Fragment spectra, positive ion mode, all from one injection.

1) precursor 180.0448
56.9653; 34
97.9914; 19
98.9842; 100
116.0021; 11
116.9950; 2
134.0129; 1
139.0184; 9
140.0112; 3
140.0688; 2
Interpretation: Probably not a sample metabolite as such: calcium adduct ion, CaC6H10N3O+. (p = 0.73). Eluted at 287 s.

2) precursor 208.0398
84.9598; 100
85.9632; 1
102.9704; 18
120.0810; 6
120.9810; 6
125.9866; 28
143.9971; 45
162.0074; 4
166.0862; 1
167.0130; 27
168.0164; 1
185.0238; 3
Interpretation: Probably not a sample metabolite as such: calcium adduct ion, CaC7H10N3O2+. (p = 0.60). Eluted at 289 s.

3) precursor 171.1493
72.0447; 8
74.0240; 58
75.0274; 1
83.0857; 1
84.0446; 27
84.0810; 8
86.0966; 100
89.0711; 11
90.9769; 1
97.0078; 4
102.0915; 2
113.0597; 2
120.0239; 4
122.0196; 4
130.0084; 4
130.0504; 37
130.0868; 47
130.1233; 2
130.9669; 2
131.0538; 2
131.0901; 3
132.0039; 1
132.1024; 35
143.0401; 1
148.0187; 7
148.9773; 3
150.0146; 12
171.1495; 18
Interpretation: Tentative composition C9H19N2O+. May be an in-source fragment. Much of the strong signal is not assigned to this ion. Eluted at 294 s.

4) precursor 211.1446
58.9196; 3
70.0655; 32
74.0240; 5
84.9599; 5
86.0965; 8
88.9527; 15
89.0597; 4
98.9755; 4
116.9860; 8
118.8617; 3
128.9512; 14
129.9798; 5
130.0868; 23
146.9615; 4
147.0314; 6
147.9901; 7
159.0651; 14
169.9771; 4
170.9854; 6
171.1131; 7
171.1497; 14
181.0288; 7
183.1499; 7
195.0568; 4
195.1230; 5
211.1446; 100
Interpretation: The ion is C11H19N2O2+. Eluted at 301 s.

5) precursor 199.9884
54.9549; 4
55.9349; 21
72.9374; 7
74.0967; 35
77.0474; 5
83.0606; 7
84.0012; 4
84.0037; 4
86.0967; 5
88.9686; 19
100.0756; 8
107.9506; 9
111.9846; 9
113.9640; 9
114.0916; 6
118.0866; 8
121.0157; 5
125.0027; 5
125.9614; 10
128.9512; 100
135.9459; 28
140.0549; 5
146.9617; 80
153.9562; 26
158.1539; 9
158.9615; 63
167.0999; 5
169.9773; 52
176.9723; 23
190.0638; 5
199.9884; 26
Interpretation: Probably not a sample metabolite as such: iron adduct ion, FeC5H8N2O3+. (p = 0.93). Eluted at 305 s.

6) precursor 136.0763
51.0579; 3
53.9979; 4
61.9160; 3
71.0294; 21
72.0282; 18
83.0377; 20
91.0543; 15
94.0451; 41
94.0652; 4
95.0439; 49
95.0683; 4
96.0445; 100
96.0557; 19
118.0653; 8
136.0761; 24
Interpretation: The ion is C8H10NO+. Eluted at 308 s.

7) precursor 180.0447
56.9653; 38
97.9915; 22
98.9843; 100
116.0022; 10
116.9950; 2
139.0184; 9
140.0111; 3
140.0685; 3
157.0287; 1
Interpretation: Probably not a sample metabolite as such: calcium adduct ion, CaC6H10N3O+. (p = 0.73). Eluted at 308 s.

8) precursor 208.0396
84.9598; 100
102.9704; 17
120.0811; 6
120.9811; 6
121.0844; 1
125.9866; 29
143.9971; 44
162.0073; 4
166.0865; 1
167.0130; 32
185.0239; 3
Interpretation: Probably not a sample metabolite as such: calcium adduct ion, CaC7H10N3O2+. (p = 0.60). Eluted at 310 s.

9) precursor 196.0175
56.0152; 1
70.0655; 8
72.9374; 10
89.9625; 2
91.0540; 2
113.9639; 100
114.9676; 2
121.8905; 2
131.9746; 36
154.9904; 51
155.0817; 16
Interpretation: Reads as inorganic or metal-containing ion. (p = 0.80). Eluted at 313 s.

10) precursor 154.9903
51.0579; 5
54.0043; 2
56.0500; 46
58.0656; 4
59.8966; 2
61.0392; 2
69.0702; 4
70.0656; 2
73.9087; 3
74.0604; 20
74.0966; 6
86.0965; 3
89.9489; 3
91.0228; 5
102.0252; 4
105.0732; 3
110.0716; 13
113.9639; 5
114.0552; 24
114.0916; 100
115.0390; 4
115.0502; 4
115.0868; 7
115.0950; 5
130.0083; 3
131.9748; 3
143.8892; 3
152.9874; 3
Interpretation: No formula scored well. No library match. Eluted at 317 s.

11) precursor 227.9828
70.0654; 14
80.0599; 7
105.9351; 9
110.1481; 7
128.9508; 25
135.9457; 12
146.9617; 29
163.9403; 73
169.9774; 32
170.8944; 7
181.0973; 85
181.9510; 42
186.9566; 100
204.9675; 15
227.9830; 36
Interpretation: Reads as inorganic or metal-containing ion. (p = 0.80). Eluted at 317 s.

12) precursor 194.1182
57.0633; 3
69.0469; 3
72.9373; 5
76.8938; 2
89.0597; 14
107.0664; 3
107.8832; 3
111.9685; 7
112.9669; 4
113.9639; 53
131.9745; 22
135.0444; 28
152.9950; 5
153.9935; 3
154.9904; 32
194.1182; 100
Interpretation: Tentative composition C11H16NO2+. Eluted at 318 s.

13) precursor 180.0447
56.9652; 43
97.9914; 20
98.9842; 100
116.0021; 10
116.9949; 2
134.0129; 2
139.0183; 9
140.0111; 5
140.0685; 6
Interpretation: Probably not a sample metabolite as such: calcium adduct ion, CaC6H10N3O+. (p = 0.73). Eluted at 320 s.

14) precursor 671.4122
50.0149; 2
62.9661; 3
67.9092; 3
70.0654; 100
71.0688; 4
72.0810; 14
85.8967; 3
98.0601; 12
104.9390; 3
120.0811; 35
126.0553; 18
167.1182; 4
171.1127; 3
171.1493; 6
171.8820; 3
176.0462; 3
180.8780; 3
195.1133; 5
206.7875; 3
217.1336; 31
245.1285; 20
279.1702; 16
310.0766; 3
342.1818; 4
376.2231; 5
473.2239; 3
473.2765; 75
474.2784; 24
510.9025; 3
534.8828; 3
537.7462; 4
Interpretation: Tentatively CC(C)CC(NC(=O)C(Cc1ccccc1)NC(=O)C1CCCN1C(=O)C1CCCN1C(=O)C(NC(=O)C(N)C(C)C)C(C)C)C(=O)O or a related isomer (C35H54N6O7, [M+H]+). Likely class: Polypeptides. (p = 0.59). Eluted at 321 s.
Annotated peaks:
- 70.0654 = C4H8N+
- 72.0810 = C4H10N+
- 98.0601 = C5H8NO+
- 120.0811 = C8H10N+
- 126.0553 = C6H8NO2+
- 167.1182 = C9H15N2O+
- 171.1493 = C9H19N2O+
- 195.1133 = C10H15N2O2+
- 217.1336 = C13H17N2O+
- 245.1285 = C14H17N2O2+
- 279.1702 = C15H23N2O3+
- 342.1818 = C19H24N3O3+
- 376.2231 = C20H30N3O4+
- 473.2765 = C25H37N4O5+
Structure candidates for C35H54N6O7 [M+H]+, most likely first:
- CC(C)CC(NC(=O)C(Cc1ccccc1)NC(=O)C1CCCN1C(=O)C1CCCN1C(=O)C(NC(=O)C(N)C(C)C)C(C)C)C(=O)O, p=0.59
- CCC(C)C(NC(=O)C(Cc1ccccc1)NC(=O)C1CCCN1C(=O)C1CCCN1C(=O)C(NC(=O)C(N)C(C)C)C(C)C)C(=O)O (in silico), p=0.04
- other, p=0.37

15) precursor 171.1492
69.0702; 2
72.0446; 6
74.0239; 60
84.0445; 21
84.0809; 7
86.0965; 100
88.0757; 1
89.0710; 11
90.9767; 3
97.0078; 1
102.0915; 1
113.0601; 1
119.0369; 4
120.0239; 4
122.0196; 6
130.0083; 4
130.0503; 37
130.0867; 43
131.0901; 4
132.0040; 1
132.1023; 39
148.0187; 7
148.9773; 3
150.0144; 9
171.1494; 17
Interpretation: The ion is C9H19N2O+. May be an in-source fragment. Much of the strong signal is not assigned to this ion. Eluted at 322 s.

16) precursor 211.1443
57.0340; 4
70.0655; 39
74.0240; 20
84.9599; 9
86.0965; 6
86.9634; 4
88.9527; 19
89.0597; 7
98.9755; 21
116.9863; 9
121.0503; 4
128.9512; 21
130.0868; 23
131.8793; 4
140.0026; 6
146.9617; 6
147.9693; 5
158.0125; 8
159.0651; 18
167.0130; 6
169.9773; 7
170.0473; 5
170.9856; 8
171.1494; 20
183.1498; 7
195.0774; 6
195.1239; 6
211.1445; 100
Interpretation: The ion is C11H19N2O2+. Eluted at 323 s.

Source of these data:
Organism or sample type: Staphylococcus aureus
MS platform: Q Exactive
Preparation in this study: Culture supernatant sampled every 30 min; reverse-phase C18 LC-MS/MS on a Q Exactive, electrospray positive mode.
Sample: medium: RPMI + 10% LB; material: culture supernatant; method: C18 reverse phase, positive ESI, Q Exactive; strain: USA300; time: 120 min
Dataset: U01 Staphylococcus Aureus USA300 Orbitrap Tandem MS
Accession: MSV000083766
